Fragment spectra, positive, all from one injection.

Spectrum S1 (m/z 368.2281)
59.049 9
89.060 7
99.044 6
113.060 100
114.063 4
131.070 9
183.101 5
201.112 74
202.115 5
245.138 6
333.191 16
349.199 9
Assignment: Formula candidates: C16H34NO8+ (78% of fragment height). Losses from the precursor: H2O + NH3 to 333.191. Low-mass fragments fit 131.070 C6H11O3+, 113.060 C6H9O2+, 99.044 C5H7O2+, 89.060 C4H9O2+, 59.049 C3H7O+. Observed at 221 s.

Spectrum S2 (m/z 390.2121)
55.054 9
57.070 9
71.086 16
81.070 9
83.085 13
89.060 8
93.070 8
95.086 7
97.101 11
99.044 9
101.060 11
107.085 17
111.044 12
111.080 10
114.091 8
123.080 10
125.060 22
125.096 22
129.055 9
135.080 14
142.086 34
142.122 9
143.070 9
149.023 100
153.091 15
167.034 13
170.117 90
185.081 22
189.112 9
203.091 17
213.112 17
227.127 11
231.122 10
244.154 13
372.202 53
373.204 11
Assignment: Ion formula probably C18H32NO8+. Confidence 0.59. Observed at 223 s.
Peak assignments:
55.054 C4H7+
57.070 C4H9+
71.086 C5H11+
81.070 C6H9+
83.085 C6H11+
89.060 C4H9O2+
93.070 C7H9+
95.086 C7H11+
97.101 C7H13+
99.044 C5H7O2+
101.060 C5H9O2+
107.085 C8H11+
111.044 C6H7O2+
111.080 C7H11O+
114.091 C6H12NO+
123.080 C8H11O+
125.060 C7H9O2+
125.096 C8H13O+
129.055 C6H9O3+
135.080 C9H11O+
142.086 C7H12NO2+
142.122 C8H16NO+
143.070 C7H11O3+
149.023 C8H5O3+
153.091 C9H13O2+
167.034 C8H7O4+
170.117 C9H16NO2+
185.081 C9H13O4+
189.112 C9H17O4+
203.091 C9H15O5+
213.112 C11H17O4+
227.127 C12H19O4+
231.122 C11H19O5+
244.154 C12H22NO4+
372.202 C18H30NO7+ (loss of H2O)

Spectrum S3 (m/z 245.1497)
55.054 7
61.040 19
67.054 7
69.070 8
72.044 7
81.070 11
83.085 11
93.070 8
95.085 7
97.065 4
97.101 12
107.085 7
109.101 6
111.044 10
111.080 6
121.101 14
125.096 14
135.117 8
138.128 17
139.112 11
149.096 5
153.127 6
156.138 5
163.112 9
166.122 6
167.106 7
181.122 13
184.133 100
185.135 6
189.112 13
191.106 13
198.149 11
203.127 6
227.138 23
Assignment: [M+H]+ of C11H20N2O4; best candidate, uncertain: 10-(carbamoylamino)-10-oxodecanoic acid, NC(=O)NC(=O)CCCCCCCCC(=O)O. Confidence 0.65. Observed at 225 s.
Peak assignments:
55.054 C4H7+
67.054 C5H7+
69.070 C5H9+
72.044 C3H6NO+
81.070 C6H9+
83.085 C6H11+
93.070 C7H9+
95.085 C7H11+
97.065 C6H9O+
97.101 C7H13+
107.085 C8H11+
109.101 C8H13+
111.044 C6H7O2+
111.080 C7H11O+
121.101 C9H13+
125.096 C8H13O+
135.117 C10H15+
138.128 C9H16N+
139.112 C9H15O+
149.096 C10H13O+ (loss of CH8N2O3)
153.127 C10H17O+ (loss of CH4N2O3)
156.138 C9H18NO+ (loss of C2H3NO3)
166.122 C10H16NO+ (loss of CH5NO3)
167.106 C10H15O2+ (loss of CH6N2O2)
184.133 C10H18NO2+ (loss of CH3NO2)
189.112 C9H17O4+ (loss of C2H4N2)
203.127 C10H19O4+ (loss of CH2N2)
227.138 C11H19N2O3+ (loss of H2O)
Ranked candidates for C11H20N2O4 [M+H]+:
65% 10-(carbamoylamino)-10-oxodecanoic acid, NC(=O)NC(=O)CCCCCCCCC(=O)O
35% something else

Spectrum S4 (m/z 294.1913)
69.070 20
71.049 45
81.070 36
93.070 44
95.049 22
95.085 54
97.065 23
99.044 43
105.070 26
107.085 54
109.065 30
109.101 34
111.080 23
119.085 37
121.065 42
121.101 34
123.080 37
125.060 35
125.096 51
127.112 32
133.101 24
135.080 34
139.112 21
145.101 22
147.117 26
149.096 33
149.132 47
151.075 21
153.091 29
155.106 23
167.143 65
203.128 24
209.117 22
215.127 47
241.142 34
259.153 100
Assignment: Ion formula probably C13H28NO6+. This ion alone may not settle the call. Confidence 0.78. Observed at 227 s.
Peak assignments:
69.070 C5H9+
71.049 C4H7O+
81.070 C6H9+
93.070 C7H9+
95.049 C6H7O+
95.085 C7H11+
97.065 C6H9O+
99.044 C5H7O2+
105.070 C8H9+
107.085 C8H11+
109.065 C7H9O+
109.101 C8H13+
111.080 C7H11O+
119.085 C9H11+
121.065 C8H9O+
121.101 C9H13+
123.080 C8H11O+
125.060 C7H9O2+
125.096 C8H13O+
127.112 C8H15O+
133.101 C10H13+
135.080 C9H11O+
139.112 C9H15O+
145.101 C11H13+
147.117 C11H15+
149.096 C10H13O+
149.132 C11H17+
151.075 C9H11O2+
153.091 C9H13O2+
155.106 C9H15O2+
167.143 C11H19O+
203.128 C10H19O4+ (loss of C3H9NO2)
209.117 C12H17O3+ (loss of CH11NO3)
215.127 C11H19O4+ (loss of C2H9NO2)
241.142 C13H21O4+ (loss of 2 H2O + NH3)
259.153 C13H23O5+ (loss of H2O + NH3)

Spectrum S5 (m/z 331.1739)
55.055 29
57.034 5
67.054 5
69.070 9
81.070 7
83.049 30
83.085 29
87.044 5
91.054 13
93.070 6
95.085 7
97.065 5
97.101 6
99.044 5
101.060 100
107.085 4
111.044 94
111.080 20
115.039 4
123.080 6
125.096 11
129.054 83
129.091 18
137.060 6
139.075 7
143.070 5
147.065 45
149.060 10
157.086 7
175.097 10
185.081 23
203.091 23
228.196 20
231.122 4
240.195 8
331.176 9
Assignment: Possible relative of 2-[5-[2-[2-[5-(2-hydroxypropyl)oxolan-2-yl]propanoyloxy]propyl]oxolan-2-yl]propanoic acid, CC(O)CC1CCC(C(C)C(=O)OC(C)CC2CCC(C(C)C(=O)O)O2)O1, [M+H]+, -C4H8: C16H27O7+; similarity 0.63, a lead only. Formula candidates: C16H27O7+ (93% of fragment height). If C16H27O7+: peaks explained: 231.122 C11H19O5+, 203.091 C9H15O5+, 185.081 C9H13O4+, 175.097 C8H15O4+, 157.086 C8H13O3+, 149.060 C9H9O2+, 147.065 C6H11O4+, 143.070 C7H11O3+, 139.075 C8H11O2+, 137.060 C8H9O2+, 129.091 C7H13O2+, 129.054 C6H9O3+, 125.096 C8H13O+, 123.080 C8H11O+, 115.039 C5H7O3+, 111.080 C7H11O+, 111.044 C6H7O2+, 107.085 C8H11+, 101.060 C5H9O2+, 99.044 C5H7O2+, 97.101 C7H13+, 97.065 C6H9O+, 95.085 C7H11+, 93.070 C7H9+, 91.054 C7H7+, 87.044 C4H7O2+, 83.085 C6H11+, 83.049 C5H7O+, 81.070 C6H9+, 69.070 C5H9+, 67.054 C5H7+, 57.034 C3H5O+, 55.055 C4H7+. Observed at 232 s.

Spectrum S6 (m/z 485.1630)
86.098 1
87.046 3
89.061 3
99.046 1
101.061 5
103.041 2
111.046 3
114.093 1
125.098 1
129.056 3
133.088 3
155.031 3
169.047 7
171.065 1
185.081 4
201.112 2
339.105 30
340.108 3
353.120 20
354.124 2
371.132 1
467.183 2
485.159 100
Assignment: Losses from the precursor: C5H8O4 to 353.120, C6H10O4 to 339.105. Observed at 233 s.

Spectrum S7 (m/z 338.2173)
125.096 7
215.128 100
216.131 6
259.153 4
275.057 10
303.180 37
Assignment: Ion C15H32NO7+, likely [M+NH4]+ of C15H28O7; structure open. Much of the strong signal is not assigned to this ion. Observed at 234 s.

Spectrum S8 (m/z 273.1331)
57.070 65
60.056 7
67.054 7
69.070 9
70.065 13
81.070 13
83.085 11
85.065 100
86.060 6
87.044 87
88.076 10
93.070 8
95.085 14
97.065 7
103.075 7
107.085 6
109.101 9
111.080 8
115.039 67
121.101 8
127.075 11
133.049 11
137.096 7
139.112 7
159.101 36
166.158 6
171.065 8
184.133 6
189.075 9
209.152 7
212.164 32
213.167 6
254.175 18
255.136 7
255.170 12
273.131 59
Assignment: Losses from the precursor: C6H10O4 to 127.075. Low-mass fragments fit 171.065 C8H11O4+, 159.101 C8H15O3+, 139.112 C9H15O+, 137.096 C9H13O+, 133.049 C5H9O4+, 127.075 C7H11O2+, 121.101 C9H13+, 115.039 C5H7O3+, 111.080 C7H11O+, 109.101 C8H13+, 107.085 C8H11+, 103.075 C5H11O2+, 97.065 C6H9O+, 95.085 C7H11+, 93.070 C7H9+, 88.076 C4H10NO+, 87.044 C4H7O2+, 86.060 C4H8NO+, 85.065 C5H9O+, 83.085 C6H11+, 81.070 C6H9+, 70.065 C4H8N+, 69.070 C5H9+, 67.054 C5H7+, 57.070 C4H9+. Observed at 237 s.

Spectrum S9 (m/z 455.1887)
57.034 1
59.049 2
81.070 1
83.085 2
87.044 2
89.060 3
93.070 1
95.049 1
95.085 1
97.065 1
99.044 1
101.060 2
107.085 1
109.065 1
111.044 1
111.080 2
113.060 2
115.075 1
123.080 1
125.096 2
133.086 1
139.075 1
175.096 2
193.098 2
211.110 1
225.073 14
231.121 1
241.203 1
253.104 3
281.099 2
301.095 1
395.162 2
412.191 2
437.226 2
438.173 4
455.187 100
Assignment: Ion formula probably C20H32NaO10+. This ion alone may not settle the call. Confidence 0.64. Observed at 237 s.
Peak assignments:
57.034 C3H5O+
59.049 C3H7O+
81.070 C6H9+
83.085 C6H11+
87.044 C4H7O2+
89.060 C4H9O2+
93.070 C7H9+
95.049 C6H7O+
95.085 C7H11+
97.065 C6H9O+
99.044 C5H7O2+
101.060 C5H9O2+
107.085 C8H11+
109.065 C7H9O+
111.044 C6H7O2+
111.080 C7H11O+
113.060 C6H9O2+
115.075 C6H11O2+
123.080 C8H11O+
125.096 C8H13O+
133.086 C6H13O3+
139.075 C8H11O2+
175.096 C8H15O4+
211.110 C13H16NaO+
225.073 C9H14NaO5+
253.104 C11H18NaO5+
281.099 C12H18NaO6+
455.187 C20H32NaO10+ (precursor)

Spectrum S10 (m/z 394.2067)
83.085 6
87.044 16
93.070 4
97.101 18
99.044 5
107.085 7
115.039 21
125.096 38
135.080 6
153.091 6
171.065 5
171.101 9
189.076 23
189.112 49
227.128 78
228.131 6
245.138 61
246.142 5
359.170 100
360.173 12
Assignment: Ion formula probably C17H32NO9+. Observed at 239 s.
Peak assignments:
83.085 C6H11+
87.044 C4H7O2+
93.070 C7H9+
97.101 C7H13+
99.044 C5H7O2+
107.085 C8H11+
115.039 C5H7O3+
125.096 C8H13O+
135.080 C9H11O+
153.091 C9H13O2+
171.065 C8H11O4+
171.101 C9H15O3+
189.076 C8H13O5+
189.112 C9H17O4+
227.128 C12H19O4+
245.138 C12H21O5+
359.170 C17H27O8+ (loss of H2O + NH3)

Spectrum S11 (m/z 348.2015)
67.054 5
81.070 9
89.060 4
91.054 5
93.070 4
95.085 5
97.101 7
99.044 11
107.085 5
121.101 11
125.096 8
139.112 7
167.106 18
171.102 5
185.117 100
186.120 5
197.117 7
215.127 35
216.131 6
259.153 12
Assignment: Ion C16H30NO7+, likely [M+NH4]+ of C16H26O7; structure open. A better scan would help confirm this. Confidence 0.82. Observed at 240 s.
Peak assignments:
67.054 C5H7+
81.070 C6H9+
89.060 C4H9O2+
91.054 C7H7+
93.070 C7H9+
95.085 C7H11+
97.101 C7H13+
99.044 C5H7O2+
107.085 C8H11+
121.101 C9H13+
125.096 C8H13O+
139.112 C9H15O+
167.106 C10H15O2+
171.102 C9H15O3+
185.117 C10H17O3+
197.117 C11H17O3+
215.127 C11H19O4+
259.153 C13H23O5+ (loss of C3H7NO2)

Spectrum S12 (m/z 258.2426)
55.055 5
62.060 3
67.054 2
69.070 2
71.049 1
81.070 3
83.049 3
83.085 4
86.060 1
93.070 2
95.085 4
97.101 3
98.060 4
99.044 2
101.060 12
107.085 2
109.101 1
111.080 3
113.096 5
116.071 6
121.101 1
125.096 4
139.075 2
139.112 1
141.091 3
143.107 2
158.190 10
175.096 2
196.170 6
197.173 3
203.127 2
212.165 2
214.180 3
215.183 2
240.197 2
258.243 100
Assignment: Ion formula probably C15H32NO2+. Confidence 0.86. Observed at 244 s.
Peak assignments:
55.055 C4H7+
62.060 C2H8NO+
67.054 C5H7+
69.070 C5H9+
71.049 C4H7O+
81.070 C6H9+
83.049 C5H7O+
83.085 C6H11+
86.060 C4H8NO+
93.070 C7H9+
95.085 C7H11+
97.101 C7H13+
98.060 C5H8NO+
99.044 C5H7O2+
101.060 C5H9O2+
107.085 C8H11+
109.101 C8H13+
111.080 C7H11O+
113.096 C7H13O+
116.071 C5H10NO2+
121.101 C9H13+
125.096 C8H13O+
139.112 C9H15O+
141.091 C8H13O2+
143.107 C8H15O2+
158.190 C10H24N+
196.170 C12H22NO+ (loss of C3H10O)
214.180 C12H24NO2+ (loss of C3H8)
258.243 C15H32NO2+ (precursor)

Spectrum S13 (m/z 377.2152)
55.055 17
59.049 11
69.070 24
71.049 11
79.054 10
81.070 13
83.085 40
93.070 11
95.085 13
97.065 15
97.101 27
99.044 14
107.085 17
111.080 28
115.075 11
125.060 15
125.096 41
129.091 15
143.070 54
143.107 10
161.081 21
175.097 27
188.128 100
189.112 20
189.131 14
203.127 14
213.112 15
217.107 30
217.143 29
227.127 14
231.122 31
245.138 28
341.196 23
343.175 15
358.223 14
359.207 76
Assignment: Low-mass fragments fit 161.081 C7H13O4+, 143.107 C8H15O2+, 143.070 C7H11O3+, 129.091 C7H13O2+, 125.096 C8H13O+, 125.060 C7H9O2+, 115.075 C6H11O2+, 111.080 C7H11O+, 107.085 C8H11+, 99.044 C5H7O2+, 97.101 C7H13+, 97.065 C6H9O+, 95.085 C7H11+, 93.070 C7H9+, 83.085 C6H11+, 81.070 C6H9+, 79.054 C6H7+, 71.049 C4H7O+, 69.070 C5H9+, 59.049 C3H7O+, 55.055 C4H7+. Observed at 247 s.

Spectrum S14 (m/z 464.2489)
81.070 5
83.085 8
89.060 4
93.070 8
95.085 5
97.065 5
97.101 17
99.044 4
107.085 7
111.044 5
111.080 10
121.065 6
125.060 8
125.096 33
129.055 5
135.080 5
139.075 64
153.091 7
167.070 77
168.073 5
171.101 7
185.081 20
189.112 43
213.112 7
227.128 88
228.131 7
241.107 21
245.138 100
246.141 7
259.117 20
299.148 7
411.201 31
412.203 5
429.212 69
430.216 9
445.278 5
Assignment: Ion formula probably C21H38NO10+. Observed at 253 s.
Peak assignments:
81.070 C6H9+
83.085 C6H11+
89.060 C4H9O2+
93.070 C7H9+
95.085 C7H11+
97.065 C6H9O+
97.101 C7H13+
99.044 C5H7O2+
107.085 C8H11+
111.044 C6H7O2+
111.080 C7H11O+
121.065 C8H9O+
125.060 C7H9O2+
125.096 C8H13O+
129.055 C6H9O3+
135.080 C9H11O+
139.075 C8H11O2+
153.091 C9H13O2+
167.070 C9H11O3+
171.101 C9H15O3+
185.081 C9H13O4+
189.112 C9H17O4+
213.112 C11H17O4+
227.128 C12H19O4+
241.107 C12H17O5+
245.138 C12H21O5+
259.117 C12H19O6+
299.148 C15H23O6+
411.201 C21H31O8+ (loss of 2 H2O + NH3)
429.212 C21H33O9+ (loss of H2O + NH3)

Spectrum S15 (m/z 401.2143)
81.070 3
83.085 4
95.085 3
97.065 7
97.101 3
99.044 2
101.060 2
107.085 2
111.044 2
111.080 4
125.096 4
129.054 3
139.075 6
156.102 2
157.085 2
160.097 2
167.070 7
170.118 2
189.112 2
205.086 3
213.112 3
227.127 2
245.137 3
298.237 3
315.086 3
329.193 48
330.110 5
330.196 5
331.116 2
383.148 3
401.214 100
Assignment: Ion formula probably C16H29N6O6+. The call may need more than this one scan. Confidence 0.54. Observed at 254 s.
Peak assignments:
81.070 C6H9+
83.085 C6H11+
95.085 C7H11+
97.065 C6H9O+
97.101 C7H13+
99.044 C5H7O2+
101.060 C5H9O2+
107.085 C8H11+
111.044 C6H7O2+
111.080 C7H11O+
125.096 C8H13O+
129.054 C6H9O3+
139.075 C8H11O2+
156.102 C8H14NO2+
157.085 C8H13O3+
160.097 C7H14NO3+
167.070 C9H11O3+
170.118 C9H16NO2+
189.112 C9H17O4+
205.086 C12H13O3+
213.112 C11H17O4+
227.127 C12H19O4+
329.193 C13H25N6O4+ (loss of C3H4O2)
401.214 C16H29N6O6+ (precursor)

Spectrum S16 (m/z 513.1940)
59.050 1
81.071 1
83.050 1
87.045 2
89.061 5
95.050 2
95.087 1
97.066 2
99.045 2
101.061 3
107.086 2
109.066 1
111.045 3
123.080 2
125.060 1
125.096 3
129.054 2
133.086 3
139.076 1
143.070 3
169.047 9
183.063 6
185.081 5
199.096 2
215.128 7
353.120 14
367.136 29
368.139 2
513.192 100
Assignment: Ion C22H34NaO12+, likely [M+Na]+ of C22H34O12; structure open. Confidence 0.78. Observed at 255 s.
Peak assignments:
107.086 C8H11+
123.080 C8H11O+
125.060 C7H9O2+
125.096 C8H13O+
129.054 C6H9O3+
133.086 C6H13O3+
139.076 C8H11O2+
143.070 C7H11O3+
169.047 C6H10NaO4+
183.063 C7H12NaO4+
185.081 C9H13O4+
199.096 C10H15O4+
215.128 C11H19O4+
353.120 C15H22NaO8+
367.136 C16H24NaO8+
513.192 C22H34NaO12+ (precursor)

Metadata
Source given for the study: built environment
MS platform: Q Exactive
This injection: material: metal surface swab; setting: office building; extract: 50% ethanol; surface location: stair_handrail; method: C18 positive ESI Q Exactive Plus
Dataset: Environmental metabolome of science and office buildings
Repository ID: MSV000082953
